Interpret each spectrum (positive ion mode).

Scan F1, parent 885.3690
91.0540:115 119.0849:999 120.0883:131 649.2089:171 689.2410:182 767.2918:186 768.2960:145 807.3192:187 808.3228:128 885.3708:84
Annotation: Losses from the precursor: C6H6 to 807.3192. [M+H]+ of C53H58O8P2; best candidate, uncertain: CC(C)(c1ccccc1)c1ccc(OP2(=O)OCC3(CO2)COP(=O)(Oc2ccc(C(C)(C)c4ccccc4)cc2C(C)(C)c2ccccc2)OC3)c(C(C)(C)c2ccccc2)c1. A better scan would help confirm this. (p = 0.64). RT = 8.8 min.
Structure candidates for C53H58O8P2 [M+H]+, most likely first: CC(C)(c1ccccc1)c1ccc(OP2(=O)OCC3(CO2)COP(=O)(Oc2ccc(C(C)(C)c4ccccc4)cc2C(C)(C)c2ccccc2)OC3)c(C(C)(C)c2ccccc2)c1 (0.64); other (0.36)

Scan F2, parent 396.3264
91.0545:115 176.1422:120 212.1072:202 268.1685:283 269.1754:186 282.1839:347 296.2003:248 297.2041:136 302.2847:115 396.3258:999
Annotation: Ion formula probably C27H42NO+. (p = 0.81). RT = 8.8 min

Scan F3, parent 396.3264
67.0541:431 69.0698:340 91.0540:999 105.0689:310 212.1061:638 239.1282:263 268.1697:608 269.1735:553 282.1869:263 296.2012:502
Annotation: Ion formula probably C27H42NO+. A better scan would help confirm this. (p = 0.79). RT = 8.8 min

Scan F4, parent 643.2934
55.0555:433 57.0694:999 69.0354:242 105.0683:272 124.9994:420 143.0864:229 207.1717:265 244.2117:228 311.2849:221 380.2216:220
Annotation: Likely formula C33H50O7P2 ([M+Na]+, ion C33H50NaO7P2+). This ion alone may not settle the call. (p = 0.83). RT = 9.0 min

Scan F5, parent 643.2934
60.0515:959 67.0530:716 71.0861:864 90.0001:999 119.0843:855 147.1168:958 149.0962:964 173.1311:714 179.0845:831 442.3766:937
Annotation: Ion formula probably C33H50NaO7P2+. This ion alone may not settle the call. (p = 0.68). RT = 9.0 min

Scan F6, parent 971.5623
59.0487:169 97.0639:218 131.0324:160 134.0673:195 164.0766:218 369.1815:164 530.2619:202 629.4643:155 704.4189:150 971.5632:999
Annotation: Low-mass fragments fit 59.0487 C3H7O+. No confident formula. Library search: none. RT = 9.0 min

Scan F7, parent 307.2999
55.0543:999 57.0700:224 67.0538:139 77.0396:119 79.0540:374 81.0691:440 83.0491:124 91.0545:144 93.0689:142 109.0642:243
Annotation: Likely formula C21H38O ([M+H]+, ion C21H39O+). (p = 0.83). RT = 9.1 min

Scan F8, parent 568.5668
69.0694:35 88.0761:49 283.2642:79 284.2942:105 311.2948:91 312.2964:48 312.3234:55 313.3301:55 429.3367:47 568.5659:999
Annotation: Ion formula probably C36H74NO3+. RT = 9.1 min

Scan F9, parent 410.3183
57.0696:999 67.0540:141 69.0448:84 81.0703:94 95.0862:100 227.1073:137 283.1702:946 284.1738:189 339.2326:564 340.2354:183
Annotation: Low-mass fragments fit 81.0703 C6H9+, 69.0448 C3H5N2+, 67.0540 C5H7+, 57.0696 C4H9+. Ranked ion formulas (unconfirmed): C24H45NO2P+ (score 0.11, explains 61%). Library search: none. RT = 9.1 min

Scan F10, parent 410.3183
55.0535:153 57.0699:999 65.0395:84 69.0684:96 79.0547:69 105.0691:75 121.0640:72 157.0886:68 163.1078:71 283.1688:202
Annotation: Low-mass fragments fit 105.0691 C8H9+, 79.0547 C6H7+, 57.0699 C4H9+, 55.0535 C4H7+. Ranked ion formulas (unconfirmed): C24H45NO2P+ (score 0.11, explains 56%). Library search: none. RT = 9.1 min

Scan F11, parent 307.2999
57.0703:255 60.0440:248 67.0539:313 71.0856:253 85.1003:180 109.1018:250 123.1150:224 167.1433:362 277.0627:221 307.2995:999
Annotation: Ion formula probably C21H39O+. RT = 9.2 min

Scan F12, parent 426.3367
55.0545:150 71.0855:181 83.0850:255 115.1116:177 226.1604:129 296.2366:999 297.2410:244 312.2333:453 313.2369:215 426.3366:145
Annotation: Ion formula probably C28H44NO2+. (p = 0.84). RT = 9.2 min

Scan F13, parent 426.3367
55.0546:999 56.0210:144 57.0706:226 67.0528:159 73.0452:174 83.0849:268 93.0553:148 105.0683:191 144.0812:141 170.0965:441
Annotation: Ion formula probably C28H44NO2+. (p = 0.87). RT = 9.2 min

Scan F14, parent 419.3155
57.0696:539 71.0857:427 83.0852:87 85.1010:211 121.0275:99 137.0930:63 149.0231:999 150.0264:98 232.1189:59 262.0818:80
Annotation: Low-mass fragments fit 85.1010 C6H13+, 83.0852 C6H11+, 71.0857 C5H11+, 57.0696 C4H9+. Ranked ion formulas (unconfirmed): C26H43O4+ (score 0.81, explains 62%). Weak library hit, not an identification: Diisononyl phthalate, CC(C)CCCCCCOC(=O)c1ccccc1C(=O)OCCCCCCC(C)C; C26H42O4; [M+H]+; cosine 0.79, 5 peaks. RT = 9.2 min

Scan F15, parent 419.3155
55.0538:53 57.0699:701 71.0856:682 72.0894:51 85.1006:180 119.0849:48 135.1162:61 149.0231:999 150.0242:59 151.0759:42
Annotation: Low-mass fragments fit 135.1162 C10H15+, 85.1006 C6H13+, 71.0856 C5H11+, 57.0699 C4H9+, 55.0538 C4H7+. Ranked ion formulas (unconfirmed): C26H43O4+ (score 0.83, explains 73%). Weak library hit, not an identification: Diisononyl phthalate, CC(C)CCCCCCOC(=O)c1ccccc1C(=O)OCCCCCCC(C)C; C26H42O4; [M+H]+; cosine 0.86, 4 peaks. RT = 9.2 min

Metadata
Source: Tunicata
Instrument: 6545 Q-TOF LC/MS
Preparation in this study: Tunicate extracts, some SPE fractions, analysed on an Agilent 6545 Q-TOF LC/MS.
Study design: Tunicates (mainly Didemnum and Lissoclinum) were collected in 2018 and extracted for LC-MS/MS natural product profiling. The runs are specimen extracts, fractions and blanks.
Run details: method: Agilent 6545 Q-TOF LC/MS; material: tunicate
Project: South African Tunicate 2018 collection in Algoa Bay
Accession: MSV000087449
